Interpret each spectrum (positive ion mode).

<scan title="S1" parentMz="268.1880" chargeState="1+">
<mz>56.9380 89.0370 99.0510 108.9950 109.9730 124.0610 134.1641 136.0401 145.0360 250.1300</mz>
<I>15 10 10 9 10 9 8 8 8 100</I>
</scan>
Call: Best ion formula, uncertain: C13H27NNaO3+. This ion alone may not settle the call. RT 9.7 min.

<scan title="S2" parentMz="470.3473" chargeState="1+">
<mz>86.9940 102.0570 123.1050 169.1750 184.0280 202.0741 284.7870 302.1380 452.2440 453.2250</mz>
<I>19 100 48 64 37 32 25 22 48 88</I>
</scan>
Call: Best ion formula, uncertain: C26H48NO6+. RT 9.8 min.

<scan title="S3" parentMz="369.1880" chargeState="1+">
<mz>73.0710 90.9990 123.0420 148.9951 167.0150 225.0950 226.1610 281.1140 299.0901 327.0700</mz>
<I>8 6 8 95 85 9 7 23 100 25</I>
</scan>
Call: Reads as siloxane background ion. This scan alone may not settle the call. Estimated probability 0.93. RT 9.8 min.

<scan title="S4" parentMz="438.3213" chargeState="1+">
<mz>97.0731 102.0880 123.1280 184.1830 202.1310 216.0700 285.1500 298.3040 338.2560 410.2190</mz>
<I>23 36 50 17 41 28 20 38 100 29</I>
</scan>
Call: No confident match or formula. RT 9.7 min.

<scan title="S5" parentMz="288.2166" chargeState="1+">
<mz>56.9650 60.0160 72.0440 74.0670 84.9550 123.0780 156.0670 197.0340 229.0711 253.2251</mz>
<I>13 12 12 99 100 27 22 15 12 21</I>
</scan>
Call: Best ion formula, uncertain: C15H30NO4+. Some main peaks are unassigned, so the spectrum may be mixed. RT 9.7 min.

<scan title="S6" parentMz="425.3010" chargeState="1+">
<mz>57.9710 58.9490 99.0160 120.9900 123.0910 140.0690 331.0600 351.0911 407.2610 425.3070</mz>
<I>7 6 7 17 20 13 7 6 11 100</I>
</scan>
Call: Unassigned. RT 9.6 min.

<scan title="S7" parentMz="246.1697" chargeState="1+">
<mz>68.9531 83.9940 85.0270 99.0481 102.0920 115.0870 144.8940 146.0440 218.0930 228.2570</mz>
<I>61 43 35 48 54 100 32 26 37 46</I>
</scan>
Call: Best ion formula, uncertain: C12H24NO4+. RT 9.8 min.

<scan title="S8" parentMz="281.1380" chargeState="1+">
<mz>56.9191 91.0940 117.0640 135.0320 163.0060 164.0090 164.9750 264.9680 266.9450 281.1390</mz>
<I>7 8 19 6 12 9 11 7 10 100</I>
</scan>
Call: Best ion formula, uncertain: C15H21O5+. This scan alone may not settle the call. RT 9.7 min.

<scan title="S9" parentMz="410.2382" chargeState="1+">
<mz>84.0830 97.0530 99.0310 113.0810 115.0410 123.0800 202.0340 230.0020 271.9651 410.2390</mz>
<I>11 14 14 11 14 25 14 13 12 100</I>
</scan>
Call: No annotation. RT 9.7 min.

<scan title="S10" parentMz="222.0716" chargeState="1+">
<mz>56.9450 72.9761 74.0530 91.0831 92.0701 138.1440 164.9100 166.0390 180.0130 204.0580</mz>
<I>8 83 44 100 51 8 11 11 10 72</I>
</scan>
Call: Unknown. RT 9.7 min.

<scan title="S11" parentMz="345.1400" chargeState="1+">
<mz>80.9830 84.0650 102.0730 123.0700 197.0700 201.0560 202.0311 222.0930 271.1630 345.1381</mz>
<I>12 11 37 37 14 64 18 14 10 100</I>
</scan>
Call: No annotation. RT 9.8 min.

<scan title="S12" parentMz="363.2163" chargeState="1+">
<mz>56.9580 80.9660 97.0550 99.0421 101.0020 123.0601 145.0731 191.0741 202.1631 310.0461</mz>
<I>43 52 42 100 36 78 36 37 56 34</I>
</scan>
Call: Best ion formula, uncertain: C21H31O5+. This scan alone may not settle the call. Some main peaks are unassigned, so the spectrum may be mixed. RT 9.8 min.

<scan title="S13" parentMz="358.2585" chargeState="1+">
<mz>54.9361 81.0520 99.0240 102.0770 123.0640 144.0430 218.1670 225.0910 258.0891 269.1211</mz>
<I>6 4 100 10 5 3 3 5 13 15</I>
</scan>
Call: Best ion formula, uncertain: C19H36NO5+. This scan alone may not settle the call. RT 9.8 min.

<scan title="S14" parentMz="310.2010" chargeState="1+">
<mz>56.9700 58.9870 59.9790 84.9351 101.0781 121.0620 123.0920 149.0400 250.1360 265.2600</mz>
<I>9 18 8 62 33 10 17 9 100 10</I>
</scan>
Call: Best ion formula, uncertain: C17H28NO4+. This scan alone may not settle the call. Some main peaks are unassigned, so the spectrum may be mixed. RT 9.7 min.

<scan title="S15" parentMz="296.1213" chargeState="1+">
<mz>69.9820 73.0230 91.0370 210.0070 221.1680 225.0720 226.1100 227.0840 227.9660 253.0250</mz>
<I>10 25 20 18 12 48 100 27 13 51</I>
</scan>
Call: Composition C17H18N3S+; not identified further. This scan alone may not settle the call. Some main peaks are unassigned, so the spectrum may be mixed. RT 9.7 min.

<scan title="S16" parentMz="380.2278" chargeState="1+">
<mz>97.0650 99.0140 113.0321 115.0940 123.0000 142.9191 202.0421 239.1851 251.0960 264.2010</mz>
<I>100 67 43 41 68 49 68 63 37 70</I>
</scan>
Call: Unassigned. RT 9.7 min.

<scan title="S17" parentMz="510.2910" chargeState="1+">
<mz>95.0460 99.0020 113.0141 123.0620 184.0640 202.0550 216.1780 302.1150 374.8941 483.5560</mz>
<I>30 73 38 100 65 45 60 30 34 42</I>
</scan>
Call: No annotation. RT 9.8 min.

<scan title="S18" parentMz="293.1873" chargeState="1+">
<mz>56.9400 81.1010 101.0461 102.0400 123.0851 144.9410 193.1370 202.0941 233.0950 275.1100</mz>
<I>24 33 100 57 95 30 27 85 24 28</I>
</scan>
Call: Unassigned. RT 9.7 min.

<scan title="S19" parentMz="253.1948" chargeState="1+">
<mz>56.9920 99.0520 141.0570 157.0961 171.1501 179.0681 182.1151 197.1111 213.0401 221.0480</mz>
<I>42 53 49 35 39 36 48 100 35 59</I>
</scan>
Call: No annotation. RT 9.6 min.

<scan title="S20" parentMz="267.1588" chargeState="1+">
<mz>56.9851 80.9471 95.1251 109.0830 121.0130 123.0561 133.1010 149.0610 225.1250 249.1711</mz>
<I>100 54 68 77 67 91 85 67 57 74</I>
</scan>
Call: Best ion formula, uncertain: C15H23O4+. Some main peaks are unassigned, so the spectrum may be mixed. RT 9.8 min.

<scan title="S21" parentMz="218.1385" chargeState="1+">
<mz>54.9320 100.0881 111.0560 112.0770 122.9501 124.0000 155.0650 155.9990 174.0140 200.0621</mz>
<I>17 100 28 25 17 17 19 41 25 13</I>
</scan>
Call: Best ion formula, uncertain: C10H20NO4+. RT 9.8 min.

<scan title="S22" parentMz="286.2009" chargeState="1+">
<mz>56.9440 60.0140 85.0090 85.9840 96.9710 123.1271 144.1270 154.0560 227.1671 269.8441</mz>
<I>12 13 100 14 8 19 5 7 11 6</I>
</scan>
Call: Best ion formula, uncertain: C15H28NO4+. This scan alone may not settle the call. Some main peaks are unassigned, so the spectrum may be mixed. RT 9.7 min.

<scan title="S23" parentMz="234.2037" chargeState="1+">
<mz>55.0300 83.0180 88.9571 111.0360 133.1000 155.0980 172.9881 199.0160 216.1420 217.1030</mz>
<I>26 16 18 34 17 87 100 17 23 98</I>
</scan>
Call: Not annotated. RT 9.7 min.

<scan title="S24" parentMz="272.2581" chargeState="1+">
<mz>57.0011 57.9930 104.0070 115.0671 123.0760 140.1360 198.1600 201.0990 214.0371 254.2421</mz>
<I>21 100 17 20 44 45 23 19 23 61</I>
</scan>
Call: Best ion formula, uncertain: C16H34NO2+. RT 9.8 min.

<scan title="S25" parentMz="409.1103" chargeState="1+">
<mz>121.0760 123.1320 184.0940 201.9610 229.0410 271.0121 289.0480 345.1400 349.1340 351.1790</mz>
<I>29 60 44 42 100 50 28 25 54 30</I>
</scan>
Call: Unassigned. RT 9.8 min.

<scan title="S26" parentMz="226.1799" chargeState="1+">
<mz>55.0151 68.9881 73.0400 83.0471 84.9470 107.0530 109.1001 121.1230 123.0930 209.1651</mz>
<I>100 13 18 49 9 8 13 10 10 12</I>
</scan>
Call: Best ion formula, uncertain: C13H24NO2+. This scan alone may not settle the call. Some main peaks are unassigned, so the spectrum may be mixed. RT 9.7 min.

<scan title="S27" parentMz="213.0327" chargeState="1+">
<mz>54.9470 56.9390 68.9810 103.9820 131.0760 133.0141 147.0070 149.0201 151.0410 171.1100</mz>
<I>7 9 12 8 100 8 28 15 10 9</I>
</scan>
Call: Composition C8H9N2O3S+; not identified further. This scan alone may not settle the call. RT 9.7 min.

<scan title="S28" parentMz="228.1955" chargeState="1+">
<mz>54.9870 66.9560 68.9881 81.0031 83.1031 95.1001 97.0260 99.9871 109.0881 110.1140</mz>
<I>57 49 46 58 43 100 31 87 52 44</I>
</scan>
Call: Best ion formula, uncertain: C13H26NO2+. Some main peaks are unassigned, so the spectrum may be mixed. RT 9.7 min.

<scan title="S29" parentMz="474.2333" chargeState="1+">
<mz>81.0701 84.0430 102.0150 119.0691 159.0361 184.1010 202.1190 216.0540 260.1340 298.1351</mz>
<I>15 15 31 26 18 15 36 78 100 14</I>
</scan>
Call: Unassigned. RT 9.8 min.

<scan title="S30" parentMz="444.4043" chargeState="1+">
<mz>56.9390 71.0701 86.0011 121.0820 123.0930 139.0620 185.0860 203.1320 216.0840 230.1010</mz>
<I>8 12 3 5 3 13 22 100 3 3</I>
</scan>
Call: Best ion formula, uncertain: C26H54NO4+. RT 9.7 min.

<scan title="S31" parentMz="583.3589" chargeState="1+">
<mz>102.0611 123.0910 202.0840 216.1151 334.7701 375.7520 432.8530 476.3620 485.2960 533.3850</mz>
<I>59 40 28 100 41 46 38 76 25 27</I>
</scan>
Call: No annotation. RT 9.8 min.

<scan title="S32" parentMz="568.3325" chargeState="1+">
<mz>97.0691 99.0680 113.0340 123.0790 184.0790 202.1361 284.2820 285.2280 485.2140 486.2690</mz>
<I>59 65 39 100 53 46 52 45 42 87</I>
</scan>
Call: Unknown. RT 9.8 min.

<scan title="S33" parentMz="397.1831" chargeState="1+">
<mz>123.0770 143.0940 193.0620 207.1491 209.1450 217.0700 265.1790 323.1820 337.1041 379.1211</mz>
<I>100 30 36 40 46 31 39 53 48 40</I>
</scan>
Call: Best ion formula, uncertain: C18H30NaO8+. RT 9.8 min.

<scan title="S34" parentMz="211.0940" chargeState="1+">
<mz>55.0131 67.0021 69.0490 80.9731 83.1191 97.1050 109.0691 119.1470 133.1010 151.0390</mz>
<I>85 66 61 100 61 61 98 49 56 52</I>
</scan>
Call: Best ion formula, uncertain: C9H16NaO4+. Some main peaks are unassigned, so the spectrum may be mixed. RT 9.7 min.

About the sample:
Sample origin: Homo sapiens
Acquired on: Orbitrap Eclipse
Study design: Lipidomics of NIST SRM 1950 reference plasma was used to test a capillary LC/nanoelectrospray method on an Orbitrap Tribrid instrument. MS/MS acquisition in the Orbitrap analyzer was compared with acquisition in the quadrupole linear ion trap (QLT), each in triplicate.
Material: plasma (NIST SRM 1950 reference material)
Method: MS/MS in quadrupole linear ion trap
Dataset: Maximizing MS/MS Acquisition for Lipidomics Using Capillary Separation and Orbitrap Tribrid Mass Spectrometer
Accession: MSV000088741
